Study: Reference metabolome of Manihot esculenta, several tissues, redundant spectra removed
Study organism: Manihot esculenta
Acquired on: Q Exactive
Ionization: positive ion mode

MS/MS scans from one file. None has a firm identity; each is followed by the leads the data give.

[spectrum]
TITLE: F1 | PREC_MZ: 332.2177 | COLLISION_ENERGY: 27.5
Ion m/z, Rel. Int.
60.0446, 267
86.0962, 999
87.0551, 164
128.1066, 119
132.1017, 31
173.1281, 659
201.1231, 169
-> Tentatively Ser-Ile-Leu, CCC(C)C(NC(=O)C(N)CO)C(=O)NC(CC(C)C)C(=O)O or a related isomer (C15H29N3O5, [M+H]+). Class: Carboxylic acids and derivatives. Estimated probability 0.51.
Peaks:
  201.1231 C9H17N2O3+
  173.1281 C8H17N2O2+
  128.1066 C7H14NO+
  87.0551 C3H7N2O+
  86.0962 C5H12N+
  60.0446 C2H6NO+
Chance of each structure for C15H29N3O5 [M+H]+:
  Ser-Ile-Ile, CCC(C)C(NC(=O)C(NC(=O)C(N)CO)C(C)CC)C(=O)O: 16%
  Ser-Ile-Leu, CCC(C)C(NC(=O)C(N)CO)C(=O)NC(CC(C)C)C(=O)O: 10%
  Ser-Leu-Leu, CC(C)CC(NC(=O)C(CC(C)C)NC(=O)C(N)CO)C(=O)O: 4%
  Ser-Leu-Ile, CCC(C)C(NC(=O)C(CC(C)C)NC(=O)C(N)CO)C(=O)O: 4%
  none of these: 66%

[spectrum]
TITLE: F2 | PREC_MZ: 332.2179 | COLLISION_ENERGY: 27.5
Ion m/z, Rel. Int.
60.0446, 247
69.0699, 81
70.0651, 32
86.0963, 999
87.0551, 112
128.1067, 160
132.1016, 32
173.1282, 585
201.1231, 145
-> Tentatively Ser-Ile-Leu, CCC(C)C(NC(=O)C(N)CO)C(=O)NC(CC(C)C)C(=O)O or a related isomer (C15H29N3O5, [M+H]+). Class: Carboxylic acids and derivatives. Estimated probability 0.51.
Peaks:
  201.1231 C9H17N2O3+
  173.1282 C8H17N2O2+
  128.1067 C7H14NO+
  87.0551 C3H7N2O+
  86.0963 C5H12N+
  69.0699 C5H9+
  60.0446 C2H6NO+
Chance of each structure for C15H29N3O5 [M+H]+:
  Ser-Ile-Ile, CCC(C)C(NC(=O)C(NC(=O)C(N)CO)C(C)CC)C(=O)O: 16%
  Ser-Ile-Leu, CCC(C)C(NC(=O)C(N)CO)C(=O)NC(CC(C)C)C(=O)O: 10%
  Ser-Leu-Leu, CC(C)CC(NC(=O)C(CC(C)C)NC(=O)C(N)CO)C(=O)O: 4%
  Ser-Leu-Ile, CCC(C)C(NC(=O)C(CC(C)C)NC(=O)C(N)CO)C(=O)O: 4%
  none of these: 66%

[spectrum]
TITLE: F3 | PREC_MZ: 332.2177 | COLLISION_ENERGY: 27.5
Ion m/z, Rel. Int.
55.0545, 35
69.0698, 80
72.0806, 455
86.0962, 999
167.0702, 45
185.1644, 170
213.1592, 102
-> Ion C15H30N3O5+, likely [M+H]+ of C15H29N3O5; structure open. Class: Polypeptides. Estimated probability 0.96.
Peaks:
  213.1592 C11H21N2O2+
  185.1644 C10H21N2O+
  167.0702 C9H11O3+
  86.0962 C5H12N+
  72.0806 C4H10N+
  69.0698 C5H9+
Chance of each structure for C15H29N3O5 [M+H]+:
  Ile-Ile-Ser, CCC(C)C(N)C(=O)NC(C(=O)NC(CO)C(=O)O)C(C)CC: 9%
  Ile-Leu-Ser, CCC(C)C(N)C(=O)NC(CC(C)C)C(=O)NC(CO)C(=O)O: 8%
  Leu-Ile-Ser, CCC(C)C(NC(=O)C(N)CC(C)C)C(=O)NC(CO)C(=O)O: 7%
  Leu-Leu-Ser, CC(C)CC(N)C(=O)NC(CC(C)C)C(=O)NC(CO)C(=O)O: 5%
  none of these: 71%

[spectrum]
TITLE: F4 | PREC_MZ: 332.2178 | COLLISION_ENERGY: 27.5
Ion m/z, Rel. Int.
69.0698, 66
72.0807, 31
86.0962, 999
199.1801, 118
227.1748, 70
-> Ion C15H30N3O5+, likely [M+H]+ of C15H29N3O5; structure open. Class: Polypeptides. Estimated probability 0.98.
Peaks:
  227.1748 C12H23N2O2+
  199.1801 C11H23N2O+
  86.0962 C5H12N+
  69.0698 C5H9+
Chance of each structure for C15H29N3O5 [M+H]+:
  Ile-Ile-Ser, CCC(C)C(N)C(=O)NC(C(=O)NC(CO)C(=O)O)C(C)CC: 9%
  Ile-Leu-Ser, CCC(C)C(N)C(=O)NC(CC(C)C)C(=O)NC(CO)C(=O)O: 8%
  Leu-Ile-Ser, CCC(C)C(NC(=O)C(N)CC(C)C)C(=O)NC(CO)C(=O)O: 7%
  Leu-Leu-Ser, CC(C)CC(N)C(=O)NC(CC(C)C)C(=O)NC(CO)C(=O)O: 5%
  none of these: 71%

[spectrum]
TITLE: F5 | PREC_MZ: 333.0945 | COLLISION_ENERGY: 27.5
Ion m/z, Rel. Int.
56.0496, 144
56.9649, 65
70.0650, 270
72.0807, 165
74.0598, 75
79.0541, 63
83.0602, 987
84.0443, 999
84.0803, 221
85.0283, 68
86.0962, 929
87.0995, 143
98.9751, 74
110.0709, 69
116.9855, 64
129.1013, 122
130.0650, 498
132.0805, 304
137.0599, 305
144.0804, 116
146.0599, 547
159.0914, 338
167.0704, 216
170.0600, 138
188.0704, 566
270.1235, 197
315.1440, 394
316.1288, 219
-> Small ions: 167.0704 C9H11O3+, 159.0914 C10H11N2+, 144.0804 C10H10N+, 137.0599 C8H9O2+, 132.0805 C9H10N+, 130.0650 C9H8N+, 110.0709 C5H8N3+, 86.0962 C5H12N+, 85.0283 C4H5O2+, 84.0803 C5H10N+, 84.0443 C4H6NO+, 83.0602 C4H7N2+, 79.0541 C6H7+, 74.0598 C3H8NO+, 72.0807 C4H10N+, 70.0650 C4H8N+, 56.0496 C3H6N+.

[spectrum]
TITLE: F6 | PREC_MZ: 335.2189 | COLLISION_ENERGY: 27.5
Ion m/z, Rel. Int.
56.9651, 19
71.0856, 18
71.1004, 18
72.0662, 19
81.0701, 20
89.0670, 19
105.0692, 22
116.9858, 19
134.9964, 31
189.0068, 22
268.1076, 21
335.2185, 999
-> Ion formula probably C18H32NaO4+.

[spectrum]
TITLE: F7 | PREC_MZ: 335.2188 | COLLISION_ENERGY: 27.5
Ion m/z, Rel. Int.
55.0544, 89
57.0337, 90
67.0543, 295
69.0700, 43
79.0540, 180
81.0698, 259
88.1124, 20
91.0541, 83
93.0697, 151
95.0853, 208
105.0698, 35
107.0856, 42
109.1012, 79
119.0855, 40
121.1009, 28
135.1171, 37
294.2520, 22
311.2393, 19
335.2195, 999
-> Ion C18H32NaO4+, likely [M+Na]+ of C18H32O4; structure open. Estimated probability 0.75.
Peaks:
  335.2195 C18H32NaO4+ (precursor)
  135.1171 C10H15+
  121.1009 C9H13+
  119.0855 C9H11+
  109.1012 C8H13+
  107.0856 C8H11+
  105.0698 C8H9+
  95.0853 C7H11+
  93.0697 C7H9+
  91.0541 C7H7+
  81.0698 C6H9+
  79.0540 C6H7+
  69.0700 C5H9+
  67.0543 C5H7+
  57.0337 C3H5O+
  55.0544 C4H7+

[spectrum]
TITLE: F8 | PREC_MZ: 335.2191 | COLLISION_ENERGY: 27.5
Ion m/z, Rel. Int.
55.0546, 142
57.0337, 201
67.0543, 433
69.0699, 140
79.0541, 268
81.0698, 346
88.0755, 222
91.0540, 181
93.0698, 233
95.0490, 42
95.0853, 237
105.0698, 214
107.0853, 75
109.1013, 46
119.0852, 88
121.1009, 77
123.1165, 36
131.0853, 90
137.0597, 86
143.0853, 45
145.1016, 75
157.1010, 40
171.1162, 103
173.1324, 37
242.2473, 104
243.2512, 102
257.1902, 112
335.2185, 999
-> Ion C18H32NaO4+, likely [M+Na]+ of C18H32O4; structure open. Estimated probability 0.73.
Peaks:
  335.2185 C18H32NaO4+ (precursor)
  257.1902 C18H25O+ (H7NaO3 lost)
  173.1324 C13H17+
  171.1162 C13H15+
  157.1010 C12H13+
  145.1016 C11H13+
  143.0853 C11H11+
  137.0597 C8H9O2+
  131.0853 C10H11+
  123.1165 C9H15+
  121.1009 C9H13+
  119.0852 C9H11+
  109.1013 C8H13+
  107.0853 C8H11+
  105.0698 C8H9+
  95.0853 C7H11+
  95.0490 C6H7O+
  93.0698 C7H9+
  91.0540 C7H7+
  81.0698 C6H9+
  79.0541 C6H7+
  69.0699 C5H9+
  67.0543 C5H7+
  57.0337 C3H5O+
  55.0546 C4H7+
